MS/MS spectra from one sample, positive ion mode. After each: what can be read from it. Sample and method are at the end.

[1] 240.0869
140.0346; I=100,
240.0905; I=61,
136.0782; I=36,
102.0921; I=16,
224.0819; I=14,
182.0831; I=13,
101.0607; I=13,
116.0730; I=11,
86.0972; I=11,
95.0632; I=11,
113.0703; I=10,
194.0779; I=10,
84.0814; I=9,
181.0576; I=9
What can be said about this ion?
Small ions: 140.0346 C6H6NO3+. Formula: undetermined. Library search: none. Observed at 30 s.

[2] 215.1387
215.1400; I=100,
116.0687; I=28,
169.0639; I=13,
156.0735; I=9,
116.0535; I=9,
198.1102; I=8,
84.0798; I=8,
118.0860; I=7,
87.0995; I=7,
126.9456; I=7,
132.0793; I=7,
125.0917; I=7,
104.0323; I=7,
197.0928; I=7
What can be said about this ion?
Tentative composition C10H19N2O3+. A better scan would help confirm this. Observed at 31 s.

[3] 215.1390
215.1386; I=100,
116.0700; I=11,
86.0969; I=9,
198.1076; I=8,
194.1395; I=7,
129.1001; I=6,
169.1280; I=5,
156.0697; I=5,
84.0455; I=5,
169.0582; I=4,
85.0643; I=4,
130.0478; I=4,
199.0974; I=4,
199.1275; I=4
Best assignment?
Likely formula C10H18N2O3 ([M+H]+, ion C10H19N2O3+). Observed at 31 s.

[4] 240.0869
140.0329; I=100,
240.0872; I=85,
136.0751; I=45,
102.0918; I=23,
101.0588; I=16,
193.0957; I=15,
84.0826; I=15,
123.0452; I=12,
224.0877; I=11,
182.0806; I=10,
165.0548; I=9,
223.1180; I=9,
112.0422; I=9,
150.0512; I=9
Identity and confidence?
Tentative composition C11H14NO5+. A better scan would help confirm this. Observed at 31 s.

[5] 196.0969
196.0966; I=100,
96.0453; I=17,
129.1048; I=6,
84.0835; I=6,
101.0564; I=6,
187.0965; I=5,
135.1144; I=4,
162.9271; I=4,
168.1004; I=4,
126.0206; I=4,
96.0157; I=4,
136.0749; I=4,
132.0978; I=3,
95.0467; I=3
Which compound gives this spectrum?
Likely formula C10H13NO3 ([M+H]+, ion C10H14NO3+). Observed at 32 s.

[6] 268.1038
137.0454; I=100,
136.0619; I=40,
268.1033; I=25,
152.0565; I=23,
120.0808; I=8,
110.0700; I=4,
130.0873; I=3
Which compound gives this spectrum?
[M+H]+ of C10H13N5O4, probably Adenosine, Nc1ncnc2c1ncn2C1OC(CO)C(O)C1O. Observed at 32 s.
Structure candidates for C10H13N5O4 [M+H]+, most likely first: 76% Adenosine, Nc1ncnc2c1ncn2C1OC(CO)C(O)C1O; 24% something else
Assigned peaks: m/z 120.0808 C8H10N+; m/z 136.0619 C5H6N5+ protonated adenine; m/z 137.0454 C5H5N4O+; m/z 152.0565 C5H6N5O+; m/z 268.1033 precursor

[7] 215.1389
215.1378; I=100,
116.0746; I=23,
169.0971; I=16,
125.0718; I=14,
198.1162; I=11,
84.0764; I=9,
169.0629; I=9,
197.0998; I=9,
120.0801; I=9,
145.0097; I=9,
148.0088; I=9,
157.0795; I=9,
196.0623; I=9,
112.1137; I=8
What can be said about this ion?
Tentative composition C10H19N2O3+. Observed at 32 s.

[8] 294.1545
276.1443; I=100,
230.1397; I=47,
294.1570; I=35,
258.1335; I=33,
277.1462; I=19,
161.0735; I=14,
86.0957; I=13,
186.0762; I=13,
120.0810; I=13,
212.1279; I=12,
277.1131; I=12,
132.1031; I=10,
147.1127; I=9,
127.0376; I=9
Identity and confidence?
Likely formula C12H23NO7 ([M+H]+, ion C12H24NO7+). Observed at 32 s.
Assigned peaks: m/z 86.0957 C5H12N+; m/z 120.0810 C8H10N+; m/z 212.1279 C11H18NO3+ loss of CH6O4; m/z 258.1335 C12H20NO5+ loss of 2 H2O; m/z 276.1443 C12H22NO6+ loss of H2O; m/z 294.1570 precursor

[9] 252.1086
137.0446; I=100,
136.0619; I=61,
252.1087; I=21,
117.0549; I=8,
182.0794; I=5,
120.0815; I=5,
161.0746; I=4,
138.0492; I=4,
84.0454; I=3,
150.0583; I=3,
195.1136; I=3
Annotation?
Composition C10H14N5O3+; not identified further. A better scan would help confirm this. Observed at 33 s.

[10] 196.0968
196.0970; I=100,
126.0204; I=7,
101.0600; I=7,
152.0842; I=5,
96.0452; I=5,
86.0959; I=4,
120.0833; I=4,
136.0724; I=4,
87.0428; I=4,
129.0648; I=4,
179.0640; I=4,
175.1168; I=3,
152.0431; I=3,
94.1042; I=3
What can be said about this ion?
Tentative composition C10H14NO3+. Observed at 33 s.

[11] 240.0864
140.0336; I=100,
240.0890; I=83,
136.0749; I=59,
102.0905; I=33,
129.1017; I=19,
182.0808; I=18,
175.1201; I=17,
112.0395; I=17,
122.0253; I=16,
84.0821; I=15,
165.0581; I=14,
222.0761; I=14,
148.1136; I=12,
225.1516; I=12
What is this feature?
Losses from the precursor: H2O to 222.0761. Small ions: 112.0395 C5H6NO2+. Formula: undetermined. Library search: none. Observed at 33 s.

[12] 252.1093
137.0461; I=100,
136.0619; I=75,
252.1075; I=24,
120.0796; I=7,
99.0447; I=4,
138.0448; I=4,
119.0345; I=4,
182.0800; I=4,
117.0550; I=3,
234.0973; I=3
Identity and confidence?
[M+H]+ of C10H13N5O3; best candidate, uncertain: Deoxyadenosine, Nc1ncnc2c1ncn2C1CC(O)C(CO)O1. Observed at 34 s.
Structure candidates for C10H13N5O3 [M+H]+, most likely first: 56% Deoxyadenosine, Nc1ncnc2c1ncn2C1CC(O)C(CO)O1; 4% 5'-deoxyadenosine, CC1OC(n2cnc3c(N)ncnc32)C(O)C1O; 4% cordycepin, Nc1ncnc2c1ncn2C1OC(CO)CC1O; 36% something else
Assigned peaks: m/z 99.0447 C5H7O2+; m/z 119.0345 C5H3N4+; m/z 136.0619 C5H6N5+; m/z 137.0461 C5H5N4O+; m/z 252.1075 precursor

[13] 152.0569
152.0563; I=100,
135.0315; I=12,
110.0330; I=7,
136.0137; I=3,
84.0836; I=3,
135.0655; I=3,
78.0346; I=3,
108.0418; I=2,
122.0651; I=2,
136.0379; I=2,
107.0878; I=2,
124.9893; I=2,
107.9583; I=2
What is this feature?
Tentative composition C5H6N5O+. Observed at 35 s.

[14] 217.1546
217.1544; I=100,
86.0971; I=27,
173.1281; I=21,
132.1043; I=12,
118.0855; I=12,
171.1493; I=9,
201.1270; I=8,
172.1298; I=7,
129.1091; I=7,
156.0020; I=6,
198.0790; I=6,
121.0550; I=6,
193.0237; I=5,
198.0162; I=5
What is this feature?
Likely formula C10H20N2O3 ([M+H]+, ion C10H21N2O3+). Observed at 35 s.

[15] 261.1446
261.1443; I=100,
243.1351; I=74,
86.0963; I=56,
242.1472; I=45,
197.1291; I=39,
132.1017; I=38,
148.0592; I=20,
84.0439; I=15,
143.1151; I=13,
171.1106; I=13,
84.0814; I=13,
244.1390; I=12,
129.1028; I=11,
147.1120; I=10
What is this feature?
Likely formula C11H20N2O5 ([M+H]+, ion C11H21N2O5+). Observed at 36 s.

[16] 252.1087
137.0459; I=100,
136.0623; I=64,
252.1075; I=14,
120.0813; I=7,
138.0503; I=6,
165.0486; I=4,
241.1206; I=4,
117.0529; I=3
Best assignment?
[M+H]+ of C10H13N5O3; best candidate, uncertain: Deoxyadenosine, Nc1ncnc2c1ncn2C1CC(O)C(CO)O1. Observed at 36 s.
Structure candidates for C10H13N5O3 [M+H]+, most likely first: 55% Deoxyadenosine, Nc1ncnc2c1ncn2C1CC(O)C(CO)O1; 4% 5'-deoxyadenosine, CC1OC(n2cnc3c(N)ncnc32)C(O)C1O; 4% cordycepin, Nc1ncnc2c1ncn2C1OC(CO)CC1O; 37% something else
Assigned peaks: m/z 120.0813 C8H10N+; m/z 136.0623 C5H6N5+; m/z 137.0459 C5H5N4O+; m/z 252.1075 precursor

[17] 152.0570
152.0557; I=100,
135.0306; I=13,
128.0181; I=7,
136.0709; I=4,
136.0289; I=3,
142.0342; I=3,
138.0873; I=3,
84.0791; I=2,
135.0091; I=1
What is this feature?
Composition C5H6N5O+; not identified further. A better scan would help confirm this. Observed at 37 s.

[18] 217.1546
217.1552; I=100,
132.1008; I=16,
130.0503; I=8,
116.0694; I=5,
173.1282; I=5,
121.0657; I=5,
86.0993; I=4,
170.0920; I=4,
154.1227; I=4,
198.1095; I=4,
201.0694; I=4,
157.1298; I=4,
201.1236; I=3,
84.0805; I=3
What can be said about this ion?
Tentative composition C10H21N2O3+. A better scan would help confirm this. Observed at 38 s.

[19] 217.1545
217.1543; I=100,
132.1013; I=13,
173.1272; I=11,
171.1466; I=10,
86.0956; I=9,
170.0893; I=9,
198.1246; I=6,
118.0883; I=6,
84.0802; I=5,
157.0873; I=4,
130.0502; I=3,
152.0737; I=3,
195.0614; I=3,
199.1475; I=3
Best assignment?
Likely formula C10H20N2O3 ([M+H]+, ion C10H21N2O3+). Observed at 39 s.

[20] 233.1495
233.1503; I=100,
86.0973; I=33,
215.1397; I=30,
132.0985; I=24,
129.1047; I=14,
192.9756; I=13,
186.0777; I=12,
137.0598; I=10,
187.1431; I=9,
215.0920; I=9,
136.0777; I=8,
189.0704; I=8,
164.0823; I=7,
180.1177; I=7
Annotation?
Composition C10H21N2O4+; not identified further. Observed at 39 s.

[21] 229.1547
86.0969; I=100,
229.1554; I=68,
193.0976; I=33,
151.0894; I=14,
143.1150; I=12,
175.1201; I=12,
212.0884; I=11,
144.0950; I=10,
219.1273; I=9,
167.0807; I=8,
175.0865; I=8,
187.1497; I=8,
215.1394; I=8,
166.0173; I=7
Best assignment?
Tentative composition C11H21N2O3+. Likely class: Carboxylic acids and derivatives. Observed at 39 s.
Assigned peaks: m/z 86.0969 C5H12N+; m/z 167.0807 C8H11N2O2+ loss of C3H10O; m/z 215.1394 C10H19N2O3+ loss of CH2; m/z 229.1554 precursor

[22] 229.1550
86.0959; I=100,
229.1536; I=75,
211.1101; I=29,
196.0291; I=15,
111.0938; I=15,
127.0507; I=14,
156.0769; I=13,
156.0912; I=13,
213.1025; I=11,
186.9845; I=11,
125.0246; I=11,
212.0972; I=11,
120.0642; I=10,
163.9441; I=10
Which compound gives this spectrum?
Small ions: 156.0769 C6H10N3O2+, 127.0507 C5H7N2O2+, 86.0959 C5H12N+. Commonly read as 86.0959 (leucine or isoleucine immonium), though other structures fit. Formula: undetermined. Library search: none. Observed at 40 s.

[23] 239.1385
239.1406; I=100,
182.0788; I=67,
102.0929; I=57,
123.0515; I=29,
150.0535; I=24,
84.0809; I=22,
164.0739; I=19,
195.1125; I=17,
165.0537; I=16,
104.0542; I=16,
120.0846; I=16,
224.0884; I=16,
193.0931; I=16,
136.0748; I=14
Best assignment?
Small ions: 84.0809 C5H10N+. Commonly read as 84.0809 (lysine or pipecolate immonium), though other structures fit. Formula: undetermined. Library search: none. Observed at 42 s.

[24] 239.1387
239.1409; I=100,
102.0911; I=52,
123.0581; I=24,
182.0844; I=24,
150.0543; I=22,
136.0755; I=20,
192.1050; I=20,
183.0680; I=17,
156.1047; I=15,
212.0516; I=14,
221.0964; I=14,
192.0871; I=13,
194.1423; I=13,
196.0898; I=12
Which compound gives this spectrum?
Small ions: 136.0755 C8H10NO+, 102.0911 C5H12NO+. Commonly read as 136.0755 (tyrosine immonium), though other structures fit. Formula: undetermined. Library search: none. Observed at 43 s.

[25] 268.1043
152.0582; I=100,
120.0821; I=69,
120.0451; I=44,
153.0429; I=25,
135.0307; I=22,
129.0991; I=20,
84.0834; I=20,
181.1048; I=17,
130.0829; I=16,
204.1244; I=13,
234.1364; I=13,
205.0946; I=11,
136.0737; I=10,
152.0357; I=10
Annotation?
[M+H]+ of C10H13N5O4, probably Adenosine, Nc1ncnc2c1ncn2C1OC(CO)C(O)C1O. A better scan would help confirm this. Observed at 43 s.
Structure candidates for C10H13N5O4 [M+H]+, most likely first: 74% Adenosine, Nc1ncnc2c1ncn2C1OC(CO)C(O)C1O; 26% something else
Assigned peaks: m/z 120.0451 C7H6NO+; m/z 135.0307 C5H3N4O+; m/z 152.0582 C7H8N2O2+•; m/z 153.0429 C7H7NO3+•

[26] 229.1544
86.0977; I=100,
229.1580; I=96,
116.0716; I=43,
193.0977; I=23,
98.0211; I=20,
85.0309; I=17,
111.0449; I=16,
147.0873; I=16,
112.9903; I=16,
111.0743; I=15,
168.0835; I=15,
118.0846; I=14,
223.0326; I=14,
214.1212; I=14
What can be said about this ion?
Formula: undetermined. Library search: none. Observed at 43 s.

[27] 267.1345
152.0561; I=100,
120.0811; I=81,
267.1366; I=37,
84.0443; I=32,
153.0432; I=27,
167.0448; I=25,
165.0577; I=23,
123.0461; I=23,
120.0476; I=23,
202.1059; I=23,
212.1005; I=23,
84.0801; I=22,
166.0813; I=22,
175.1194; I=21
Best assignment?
Small ions: 120.0811 C8H10N+, 84.0443 C4H6NO+. Commonly read as 120.0811 (phenylalanine immonium), 84.0443 (glutamate or glutamine fragment), though other structures fit. Formula: undetermined. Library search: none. Observed at 44 s.

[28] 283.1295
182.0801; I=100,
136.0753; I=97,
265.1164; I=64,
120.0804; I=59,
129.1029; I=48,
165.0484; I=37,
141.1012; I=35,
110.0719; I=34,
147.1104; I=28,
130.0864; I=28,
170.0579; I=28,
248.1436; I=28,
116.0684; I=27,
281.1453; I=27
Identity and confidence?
Small ions: 136.0753 C8H10NO+, 130.0864 C6H12NO2+, 120.0804 C8H10N+. Commonly read as 136.0753 (tyrosine immonium), 120.0804 (phenylalanine immonium), though other structures fit. Formula: undetermined. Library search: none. Observed at 44 s.

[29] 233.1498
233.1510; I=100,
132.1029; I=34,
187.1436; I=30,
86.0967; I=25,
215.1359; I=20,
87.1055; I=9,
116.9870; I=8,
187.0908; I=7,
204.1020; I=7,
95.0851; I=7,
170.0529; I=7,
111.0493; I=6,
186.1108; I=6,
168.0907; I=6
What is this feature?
Tentative composition C10H21N2O4+. Observed at 47 s.

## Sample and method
Sample origin: Mus musculus
MS platform: maXis
Run details: treatment: poly I:C, no Streptococcus; material: cecum
Project: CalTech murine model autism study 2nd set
